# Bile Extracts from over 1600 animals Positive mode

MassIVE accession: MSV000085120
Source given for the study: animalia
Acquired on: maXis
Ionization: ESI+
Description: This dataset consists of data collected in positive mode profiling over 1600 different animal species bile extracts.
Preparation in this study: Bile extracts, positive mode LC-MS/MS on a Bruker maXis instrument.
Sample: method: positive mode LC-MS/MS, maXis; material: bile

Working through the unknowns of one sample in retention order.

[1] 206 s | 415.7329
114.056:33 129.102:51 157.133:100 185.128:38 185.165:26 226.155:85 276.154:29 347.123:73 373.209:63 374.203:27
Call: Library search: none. No formula scored well. By mass alone: 114.056 C5H8NO2+.

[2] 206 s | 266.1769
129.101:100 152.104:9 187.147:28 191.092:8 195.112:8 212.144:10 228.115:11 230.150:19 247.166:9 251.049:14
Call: Best ion formula, uncertain: C15H24NO3+. This scan alone may not settle the call. Much of the strong signal is not assigned to this ion.

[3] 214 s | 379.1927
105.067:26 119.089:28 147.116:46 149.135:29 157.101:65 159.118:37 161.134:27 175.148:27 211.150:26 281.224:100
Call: Ion C21H31O4S+, likely [M+H]+ of C21H30O4S; structure open. (p = 0.84).
Structure candidates, most likely first: 0.07 pregnenolone sulfate, CC(=O)C1CCC2C3CC=C4CC(OS(=O)(=O)O)CCC4(C)C3CCC12C as [M+H-H2O]+; 0.04 CC12CCC3C(CC=C4CC(O)CCC43C)C1CC(SCC(=O)O)C2=O as [M+H]+; 0.89 none of these
Fragment ions: 281.224: C21H29+ (H2O4S lost); 175.148: C13H19+; 159.118: C9H19S+; 157.101: C12H13+; 147.116: C11H15+; 119.089: C6H15S+

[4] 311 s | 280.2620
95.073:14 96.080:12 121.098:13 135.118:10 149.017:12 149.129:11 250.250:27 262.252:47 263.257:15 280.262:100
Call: Best ion formula, uncertain: C18H34NO+.

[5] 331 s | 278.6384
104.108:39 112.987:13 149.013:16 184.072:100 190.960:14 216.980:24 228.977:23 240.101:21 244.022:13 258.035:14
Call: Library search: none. No formula scored well.

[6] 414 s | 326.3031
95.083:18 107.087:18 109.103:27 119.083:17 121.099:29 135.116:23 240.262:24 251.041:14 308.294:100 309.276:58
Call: Ion C20H40NO2+, likely [M+H]+ of C20H39NO2; structure open. (p = 0.77).
Fragment ions: 309.276: C20H37O2+ (NH3 lost); 308.294: C20H38NO+ (H2O lost); 135.116: C10H15+; 121.099: C9H13+

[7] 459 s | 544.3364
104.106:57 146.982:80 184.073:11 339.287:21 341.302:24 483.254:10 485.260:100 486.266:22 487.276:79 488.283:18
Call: Tentatively the lipid LPC 20:4 (C28H50NO7P, [M+H]+). (p = 0.59).
Fragment ions: 487.276: C25H44O7P+ (C3H7N lost); 485.260: C25H42O7P+ (C3H9N lost); 341.302: C21H41O3+; 339.287: C21H39O3+; 184.073: C5H15NO4P+; 104.106: C5H14NO+

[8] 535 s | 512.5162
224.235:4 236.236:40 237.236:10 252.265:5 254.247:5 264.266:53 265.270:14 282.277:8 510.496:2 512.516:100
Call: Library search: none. Formula candidates: C36H66N+, score 0.65. If C36H66N+: fragments: 264.266 C18H34N+, 236.236 C16H30N+, 224.235 C15H30N+.

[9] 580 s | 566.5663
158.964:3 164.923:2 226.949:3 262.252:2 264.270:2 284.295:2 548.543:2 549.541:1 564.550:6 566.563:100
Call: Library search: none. No formula scored well. Losses from the precursor: NH3 to 549.541.

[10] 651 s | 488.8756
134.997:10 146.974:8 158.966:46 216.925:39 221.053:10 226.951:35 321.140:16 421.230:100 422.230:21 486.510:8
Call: Reads as inorganic or metal-containing ion. (p = 0.80)

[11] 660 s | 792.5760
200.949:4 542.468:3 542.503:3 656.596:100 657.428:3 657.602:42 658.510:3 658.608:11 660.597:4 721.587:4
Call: Best ion formula, uncertain: C42H83NO10P+. This scan alone may not settle the call. (p = 0.72)
